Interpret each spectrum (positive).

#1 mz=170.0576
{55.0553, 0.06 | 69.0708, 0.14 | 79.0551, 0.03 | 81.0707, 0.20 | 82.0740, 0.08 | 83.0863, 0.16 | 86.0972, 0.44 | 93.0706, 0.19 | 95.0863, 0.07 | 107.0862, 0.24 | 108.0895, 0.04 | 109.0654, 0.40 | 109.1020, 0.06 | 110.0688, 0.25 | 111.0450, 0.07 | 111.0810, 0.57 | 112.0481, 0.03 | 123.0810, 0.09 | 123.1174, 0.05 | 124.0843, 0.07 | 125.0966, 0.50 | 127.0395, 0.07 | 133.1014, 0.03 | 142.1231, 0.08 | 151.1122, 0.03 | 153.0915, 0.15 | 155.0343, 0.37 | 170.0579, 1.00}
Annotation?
By mass alone: 127.0395 C6H7O3+, 111.0450 C6H7O2+, 109.0654 C7H9O+, 93.0706 C7H9+, 86.0972 C5H12N+, 79.0551 C6H7+. Retention time: 13.3 min.

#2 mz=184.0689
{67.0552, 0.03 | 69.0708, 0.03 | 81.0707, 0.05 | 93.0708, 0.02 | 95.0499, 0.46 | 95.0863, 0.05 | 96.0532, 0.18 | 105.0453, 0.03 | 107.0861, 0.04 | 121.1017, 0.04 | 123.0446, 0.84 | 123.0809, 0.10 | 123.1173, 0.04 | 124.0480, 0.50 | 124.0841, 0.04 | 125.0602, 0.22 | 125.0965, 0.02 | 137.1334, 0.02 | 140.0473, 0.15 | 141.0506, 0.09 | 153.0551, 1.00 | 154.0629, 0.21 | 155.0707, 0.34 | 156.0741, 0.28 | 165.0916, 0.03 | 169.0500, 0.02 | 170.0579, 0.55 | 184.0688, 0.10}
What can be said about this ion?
Likely formula C9H10O4 ([M+H]+, ion C9H11O4+). The selected precursor is its M+1 isotope peak. Confidence 0.92. Retention time: 13.3 min.

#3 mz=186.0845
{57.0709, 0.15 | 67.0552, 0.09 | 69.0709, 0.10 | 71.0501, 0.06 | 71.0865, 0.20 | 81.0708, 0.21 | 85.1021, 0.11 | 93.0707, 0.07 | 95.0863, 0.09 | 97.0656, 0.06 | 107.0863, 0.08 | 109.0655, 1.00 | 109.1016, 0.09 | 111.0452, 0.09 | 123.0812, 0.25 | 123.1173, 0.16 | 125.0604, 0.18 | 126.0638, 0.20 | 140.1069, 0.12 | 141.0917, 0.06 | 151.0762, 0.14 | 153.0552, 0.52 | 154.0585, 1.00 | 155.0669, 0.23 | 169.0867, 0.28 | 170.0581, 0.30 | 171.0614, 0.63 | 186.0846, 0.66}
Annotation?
Neutral losses: CH4O to 154.0585, C2H4O2 to 126.0638. By mass alone: 123.0812 C8H11O+, 109.1016 C8H13+, 109.0655 C7H9O+, 107.0863 C8H11+. Retention time: 13.3 min.

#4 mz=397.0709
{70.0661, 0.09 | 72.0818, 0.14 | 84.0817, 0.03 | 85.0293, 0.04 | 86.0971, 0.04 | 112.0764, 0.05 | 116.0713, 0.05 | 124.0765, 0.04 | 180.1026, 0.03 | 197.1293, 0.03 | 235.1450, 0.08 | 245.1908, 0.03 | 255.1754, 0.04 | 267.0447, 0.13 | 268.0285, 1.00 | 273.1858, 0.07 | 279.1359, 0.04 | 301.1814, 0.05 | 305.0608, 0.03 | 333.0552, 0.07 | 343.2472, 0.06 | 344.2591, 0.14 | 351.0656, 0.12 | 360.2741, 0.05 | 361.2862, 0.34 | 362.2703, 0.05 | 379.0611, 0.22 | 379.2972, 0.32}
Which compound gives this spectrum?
Neutral losses: H2O to 379.0611, CH2O2 to 351.0656, C5H7NO3 to 268.0285. By mass alone: 72.0818 C4H10N+, 70.0661 C4H8N+. Retention time: 13.3 min.

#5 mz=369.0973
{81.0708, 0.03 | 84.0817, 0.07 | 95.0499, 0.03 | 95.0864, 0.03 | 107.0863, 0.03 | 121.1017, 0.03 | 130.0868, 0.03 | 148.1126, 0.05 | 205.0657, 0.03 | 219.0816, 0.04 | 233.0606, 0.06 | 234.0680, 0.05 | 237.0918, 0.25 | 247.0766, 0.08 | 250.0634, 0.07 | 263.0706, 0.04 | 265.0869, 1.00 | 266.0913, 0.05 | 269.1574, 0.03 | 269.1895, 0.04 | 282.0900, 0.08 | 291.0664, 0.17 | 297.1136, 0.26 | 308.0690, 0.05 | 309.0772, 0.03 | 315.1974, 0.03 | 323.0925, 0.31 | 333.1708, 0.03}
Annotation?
Ion formula probably C20H17O7+. Confidence 0.63. Retention time: 13.4 min.
Structure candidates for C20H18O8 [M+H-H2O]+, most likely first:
- DCA-CC, COc1cc(C2Oc3c(OC)cc(C=CC(=O)O)cc3C2C(=O)O)ccc1O (9%)
- COc1cc(C=C2C(=O)OC(c3ccc(O)c(OC)c3)C2C(=O)O)ccc1O (7%)
- Dehydrodiferulic dilactone, COc1cc(C2OC(=O)C3C(c4ccc(O)c(OC)c4)OC(=O)C23)ccc1O (7%)
- COc1cc(C=C(C(=O)O)C(=Cc2ccc(O)c(OC)c2)C(=O)O)ccc1O (3%)
- none of these (74%)
Peak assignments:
- 323.0925 = C19H15O5+
- 297.1136 = C18H17O4+
- 291.0664 = C18H11O4+
- 265.0869 = C17H13O3+
- 247.0766 = C17H11O2+
- 237.0918 = C16H13O2+
- 233.0606 = C16H9O2+

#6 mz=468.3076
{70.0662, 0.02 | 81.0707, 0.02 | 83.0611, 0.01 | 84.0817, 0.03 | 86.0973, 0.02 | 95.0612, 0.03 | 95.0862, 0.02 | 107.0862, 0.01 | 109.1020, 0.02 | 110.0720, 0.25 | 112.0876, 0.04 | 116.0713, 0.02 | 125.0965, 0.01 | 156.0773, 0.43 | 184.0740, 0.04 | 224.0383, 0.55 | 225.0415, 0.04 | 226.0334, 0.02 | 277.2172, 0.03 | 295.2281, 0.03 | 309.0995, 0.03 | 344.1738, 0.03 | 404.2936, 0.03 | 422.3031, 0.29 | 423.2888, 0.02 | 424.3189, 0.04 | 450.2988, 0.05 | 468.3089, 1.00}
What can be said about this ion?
Neutral losses: CH2O2 to 422.3031. By mass alone: 156.0773 C6H10N3O2+, 112.0876 C5H10N3+, 110.0720 C5H8N3+, 84.0817 C5H10N+. Retention time: 13.4 min.

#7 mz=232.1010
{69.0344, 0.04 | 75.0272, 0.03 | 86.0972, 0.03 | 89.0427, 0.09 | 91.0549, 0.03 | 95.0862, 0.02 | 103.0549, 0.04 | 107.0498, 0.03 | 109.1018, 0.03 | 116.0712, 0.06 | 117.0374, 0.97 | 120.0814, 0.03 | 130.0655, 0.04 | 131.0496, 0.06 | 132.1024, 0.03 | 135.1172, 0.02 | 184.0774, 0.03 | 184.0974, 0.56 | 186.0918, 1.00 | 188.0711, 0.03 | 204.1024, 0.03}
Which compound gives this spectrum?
Ion formula C10H18NO3S+; adduct and structure open. Confidence 1.00. Retention time: 13.4 min.
Peak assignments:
- 184.0974 = C9H14NO3+
- 131.0496 = C9H7O+
- 117.0374 = C5H9OS+
- 116.0712 = C5H10NO2+
- 89.0427 = C4H9S+

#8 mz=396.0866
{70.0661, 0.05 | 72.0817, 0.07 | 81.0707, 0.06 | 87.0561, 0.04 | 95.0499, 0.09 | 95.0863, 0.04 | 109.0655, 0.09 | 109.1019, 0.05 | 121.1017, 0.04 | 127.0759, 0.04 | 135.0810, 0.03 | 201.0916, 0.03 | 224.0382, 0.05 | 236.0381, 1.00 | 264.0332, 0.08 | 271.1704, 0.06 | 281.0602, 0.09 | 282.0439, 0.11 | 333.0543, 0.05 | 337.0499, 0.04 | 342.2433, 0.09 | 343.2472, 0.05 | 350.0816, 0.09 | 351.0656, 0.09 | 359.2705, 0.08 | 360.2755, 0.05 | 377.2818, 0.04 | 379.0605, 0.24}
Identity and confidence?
Neutral losses: NH3 to 379.0605. Tentative formulas, best first: C16H18N3O7S+, score 0.79. If right, neutral C16H17N3O7S, [M+H]+. Assuming C16H18N3O7S+: main product ions: 379.0605 C16H15N2O7S+, 351.0656 C15H15N2O6S+, 350.0816 C15H16N3O5S+, 337.0499 C14H13N2O6S+, 282.0439 C12H12NO5S+, 281.0602 C12H13N2O4S+, 264.0332 C12H10NO4S+, 236.0381 C11H10NO3S+, 224.0382 C10H10NO3S+, 121.1017 C9H13+, 109.1019 C8H13+, 109.0655 C7H9O+, 95.0863 C7H11+, 95.0499 C6H7O+, 87.0561 C3H7N2O+, 81.0707 C6H9+, 72.0817 C4H10N+, 70.0661 C4H8N+. Retention time: 13.4 min.

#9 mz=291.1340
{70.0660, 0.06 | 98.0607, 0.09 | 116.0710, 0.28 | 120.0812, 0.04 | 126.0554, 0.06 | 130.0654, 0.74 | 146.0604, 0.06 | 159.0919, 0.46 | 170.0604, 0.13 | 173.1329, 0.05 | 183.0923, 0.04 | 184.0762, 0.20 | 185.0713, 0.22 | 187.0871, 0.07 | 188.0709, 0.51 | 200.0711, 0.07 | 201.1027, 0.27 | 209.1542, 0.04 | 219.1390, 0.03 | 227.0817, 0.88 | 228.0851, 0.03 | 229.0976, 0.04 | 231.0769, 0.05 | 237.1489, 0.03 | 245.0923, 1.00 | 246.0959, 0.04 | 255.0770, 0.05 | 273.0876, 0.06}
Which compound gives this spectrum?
Likely metal adduct ion. Confidence 0.51. Retention time: 13.4 min.

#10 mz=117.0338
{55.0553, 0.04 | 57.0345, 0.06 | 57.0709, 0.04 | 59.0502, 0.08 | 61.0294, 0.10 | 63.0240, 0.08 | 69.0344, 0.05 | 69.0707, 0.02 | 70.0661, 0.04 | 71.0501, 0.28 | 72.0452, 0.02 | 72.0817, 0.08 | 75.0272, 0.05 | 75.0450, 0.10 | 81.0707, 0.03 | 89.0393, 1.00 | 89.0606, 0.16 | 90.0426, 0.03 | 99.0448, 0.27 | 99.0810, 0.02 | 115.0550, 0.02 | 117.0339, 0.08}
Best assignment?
Ion formula probably C8H5O+. Confidence 0.82. Retention time: 13.4 min.
Peak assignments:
- 117.0339 = precursor
- 89.0393 = C7H5+
- 63.0240 = C5H3+

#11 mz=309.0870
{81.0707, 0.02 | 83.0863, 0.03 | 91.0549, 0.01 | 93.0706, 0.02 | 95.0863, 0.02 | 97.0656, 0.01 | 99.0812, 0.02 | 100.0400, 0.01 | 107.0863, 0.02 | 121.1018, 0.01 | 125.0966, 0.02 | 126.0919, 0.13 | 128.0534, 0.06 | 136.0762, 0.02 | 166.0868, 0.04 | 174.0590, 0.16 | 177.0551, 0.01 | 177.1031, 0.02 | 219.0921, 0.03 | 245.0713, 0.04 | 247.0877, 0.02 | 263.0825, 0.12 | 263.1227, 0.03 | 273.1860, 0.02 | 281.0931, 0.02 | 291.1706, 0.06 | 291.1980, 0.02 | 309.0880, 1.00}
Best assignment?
Neutral losses: CO to 281.0931, CH2O2 to 263.0825, CH2O2 + H2O to 245.0713. By mass alone: 136.0762 C8H10NO+, 126.0919 C7H12NO+, 125.0966 C8H13O+, 107.0863 C8H11+, 100.0400 C4H6NO2+, 99.0812 C6H11O+, 97.0656 C6H9O+, 95.0863 C7H11+, 93.0706 C7H9+, 91.0549 C7H7+, 83.0863 C6H11+, 81.0707 C6H9+. Tentative formulas, best first: C9H17N4O6S+, score 0.26. Retention time: 13.5 min.

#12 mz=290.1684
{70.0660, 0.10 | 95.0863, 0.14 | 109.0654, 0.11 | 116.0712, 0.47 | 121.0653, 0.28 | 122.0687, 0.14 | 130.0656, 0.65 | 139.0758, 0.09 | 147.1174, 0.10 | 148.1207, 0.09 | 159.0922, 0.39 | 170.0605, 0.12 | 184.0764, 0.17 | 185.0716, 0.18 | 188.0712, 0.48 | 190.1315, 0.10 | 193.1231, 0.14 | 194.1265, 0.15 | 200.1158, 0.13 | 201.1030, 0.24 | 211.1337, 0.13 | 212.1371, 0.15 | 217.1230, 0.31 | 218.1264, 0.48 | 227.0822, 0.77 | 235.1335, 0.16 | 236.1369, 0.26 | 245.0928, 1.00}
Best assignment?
Neutral losses: 3 H2O to 236.1369. By mass alone: 159.0922 C10H11N2+, 147.1174 C11H15+, 130.0656 C9H8N+, 95.0863 C7H11+, 70.0660 C4H8N+. Retention time: 13.5 min.

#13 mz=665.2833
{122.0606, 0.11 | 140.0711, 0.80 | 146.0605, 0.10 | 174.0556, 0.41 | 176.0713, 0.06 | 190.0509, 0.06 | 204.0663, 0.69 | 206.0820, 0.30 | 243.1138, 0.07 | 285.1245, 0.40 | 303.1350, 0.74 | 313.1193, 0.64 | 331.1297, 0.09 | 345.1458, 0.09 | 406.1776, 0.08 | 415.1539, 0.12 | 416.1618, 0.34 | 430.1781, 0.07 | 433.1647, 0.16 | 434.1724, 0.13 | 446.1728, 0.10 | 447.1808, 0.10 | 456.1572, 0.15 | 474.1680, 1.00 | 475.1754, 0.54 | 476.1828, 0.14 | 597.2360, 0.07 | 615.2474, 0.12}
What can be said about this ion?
Ion formula probably C34H41N4O10+. Confidence 0.56. Retention time: 13.5 min.
Peak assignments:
- 615.2474 = C33H35N4O8+
- 597.2360 = C33H33N4O7+
- 476.1828 = C26H26N3O6+
- 475.1754 = C23H27N2O9+
- 474.1680 = C26H24N3O6+
- 456.1572 = C26H22N3O5+
- 446.1728 = C25H24N3O5+
- 434.1724 = C24H24N3O5+
- 433.1647 = C21H25N2O8+
- 430.1781 = C25H24N3O4+
- 416.1618 = C24H22N3O4+
- 415.1539 = C21H23N2O7+
- 406.1776 = C23H24N3O4+
- 345.1458 = C18H21N2O5+
- 331.1297 = C17H19N2O5+
- 313.1193 = C17H17N2O4+
- 303.1350 = C16H19N2O4+
- 285.1245 = C16H17N2O3+
- 243.1138 = C14H15N2O2+
- 206.0820 = C11H12NO3+
- 204.0663 = C11H10NO3+
- 190.0509 = C10H8NO3+
- 176.0713 = C10H10NO2+
- 174.0556 = C10H8NO2+
- 146.0605 = C9H8NO+
- 140.0711 = C7H10NO2+
- 122.0606 = C7H8NO+

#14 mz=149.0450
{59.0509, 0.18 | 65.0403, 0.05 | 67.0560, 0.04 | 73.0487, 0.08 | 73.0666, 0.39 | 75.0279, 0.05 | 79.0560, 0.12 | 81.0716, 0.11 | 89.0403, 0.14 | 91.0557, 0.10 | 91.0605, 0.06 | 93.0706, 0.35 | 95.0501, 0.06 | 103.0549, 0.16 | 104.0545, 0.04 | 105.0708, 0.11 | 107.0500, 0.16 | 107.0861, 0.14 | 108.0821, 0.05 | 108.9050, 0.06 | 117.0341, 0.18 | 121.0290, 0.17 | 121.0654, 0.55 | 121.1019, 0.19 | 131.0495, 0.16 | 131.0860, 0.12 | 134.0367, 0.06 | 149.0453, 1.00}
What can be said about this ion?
By mass alone: 95.0501 C6H7O+. Retention time: 13.5 min.

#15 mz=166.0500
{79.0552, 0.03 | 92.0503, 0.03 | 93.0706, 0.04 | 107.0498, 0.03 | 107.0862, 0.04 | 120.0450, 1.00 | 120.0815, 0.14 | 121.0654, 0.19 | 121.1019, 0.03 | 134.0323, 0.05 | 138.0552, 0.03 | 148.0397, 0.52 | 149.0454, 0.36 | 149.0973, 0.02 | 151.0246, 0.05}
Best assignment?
Likely formula C8H7NO3 ([M+H]+, ion C8H8NO3+). Confidence 0.75. Retention time: 13.5 min.
Structure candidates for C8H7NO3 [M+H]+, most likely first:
- Formylanthranilic acid, O=CNc1ccccc1C(=O)O (49%)
- Isatinic acid, Nc1ccccc1C(=O)C(=O)O (11%)
- none of these (40%)
Peak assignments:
- 148.0397 = C8H6NO2+
- 120.0450 = C7H6NO+

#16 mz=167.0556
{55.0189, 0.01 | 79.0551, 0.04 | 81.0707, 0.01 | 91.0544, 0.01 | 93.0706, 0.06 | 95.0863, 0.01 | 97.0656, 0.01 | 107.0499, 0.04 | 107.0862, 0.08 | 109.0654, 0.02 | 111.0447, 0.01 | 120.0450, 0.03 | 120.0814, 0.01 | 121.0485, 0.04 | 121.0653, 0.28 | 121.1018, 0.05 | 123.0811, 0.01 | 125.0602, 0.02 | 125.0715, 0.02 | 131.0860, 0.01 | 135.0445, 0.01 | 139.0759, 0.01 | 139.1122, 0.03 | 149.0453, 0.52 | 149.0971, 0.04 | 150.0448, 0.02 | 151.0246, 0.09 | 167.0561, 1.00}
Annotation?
Likely siloxane background ion. Confidence 0.95. Retention time: 13.5 min.

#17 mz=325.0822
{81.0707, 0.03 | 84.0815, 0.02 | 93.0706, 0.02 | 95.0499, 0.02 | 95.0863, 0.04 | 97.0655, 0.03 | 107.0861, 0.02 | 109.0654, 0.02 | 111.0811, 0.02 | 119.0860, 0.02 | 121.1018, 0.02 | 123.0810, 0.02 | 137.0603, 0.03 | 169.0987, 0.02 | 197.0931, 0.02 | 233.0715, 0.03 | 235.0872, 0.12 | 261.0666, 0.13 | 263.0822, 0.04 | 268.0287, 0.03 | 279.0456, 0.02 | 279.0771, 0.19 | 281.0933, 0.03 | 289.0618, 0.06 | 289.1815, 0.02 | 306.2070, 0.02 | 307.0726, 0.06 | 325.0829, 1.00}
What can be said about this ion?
Neutral losses: H2O to 307.0726, 2 H2O to 289.0618, CH2O2 to 279.0771, CH2O2 + H2O to 261.0666. Tentative formulas, best first: C17H13N2O5+, score 0.88; C9H17N4O7S+, score 0.08. If right, neutral C17H12N2O5, [M+H]+. Assuming C17H13N2O5+: main product ions: 307.0726 C17H11N2O4+, 289.0618 C17H9N2O3+, 281.0933 C16H13N2O3+, 279.0771 C16H11N2O3+, 263.0822 C16H11N2O2+, 261.0666 C16H9N2O2+, 235.0872 C15H11N2O+, 233.0715 C15H9N2O+, 95.0499 C6H7O+. Retention time: 13.5 min.

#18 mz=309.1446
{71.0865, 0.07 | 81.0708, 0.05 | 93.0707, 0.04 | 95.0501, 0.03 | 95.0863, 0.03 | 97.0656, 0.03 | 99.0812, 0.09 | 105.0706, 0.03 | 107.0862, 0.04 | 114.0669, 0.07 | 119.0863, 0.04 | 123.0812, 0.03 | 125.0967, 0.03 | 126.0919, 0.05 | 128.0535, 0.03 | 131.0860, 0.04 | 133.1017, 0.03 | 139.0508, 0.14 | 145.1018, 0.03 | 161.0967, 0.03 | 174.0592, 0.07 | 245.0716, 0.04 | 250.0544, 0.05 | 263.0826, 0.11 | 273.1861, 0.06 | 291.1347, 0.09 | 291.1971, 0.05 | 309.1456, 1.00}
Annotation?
Neutral losses: H2O to 291.1347. By mass alone: 145.1018 C11H13+, 139.0508 C6H7N2O2+, 133.1017 C10H13+, 131.0860 C10H11+, 126.0919 C7H12NO+, 125.0967 C8H13O+, 123.0812 C8H11O+, 119.0863 C9H11+, 114.0669 C4H8N3O+, 107.0862 C8H11+, 105.0706 C8H9+, 99.0812 C6H11O+, 97.0656 C6H9O+, 95.0863 C7H11+, 95.0501 C6H7O+, 93.0707 C7H9+, 81.0708 C6H9+, 71.0865 C5H11+. Retention time: 13.5 min.

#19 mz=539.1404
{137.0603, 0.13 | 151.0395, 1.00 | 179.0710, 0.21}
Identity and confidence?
Ion formula probably C24H27O14+. Confidence 0.65. Retention time: 13.5 min.
Structure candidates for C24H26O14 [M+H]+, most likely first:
- Tarenninoside G, COc1cc(C(=O)OC2C(O)C(CO)OC(OC3OC=C(C(=O)O)C4CC=C(C(=O)O)C34)C2O)ccc1O (6%)
- Tarenninoside C, COc1cc(C(=O)OCC2OC(OC3OC=C(C(=O)O)C4CC=C(C(=O)O)C34)C(O)C(O)C2O)ccc1O (6%)
- none of these (88%)
Peak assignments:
- 179.0710 = C10H11O3+
- 151.0395 = C8H7O3+
- 137.0603 = C8H9O2+

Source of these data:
Source given for the study: C57BL/6
Mass spectrometer: Q-Exactive
Study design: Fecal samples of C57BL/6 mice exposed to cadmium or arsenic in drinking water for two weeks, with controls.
Method: nanoLC Q-Exactive positive DDA
Study: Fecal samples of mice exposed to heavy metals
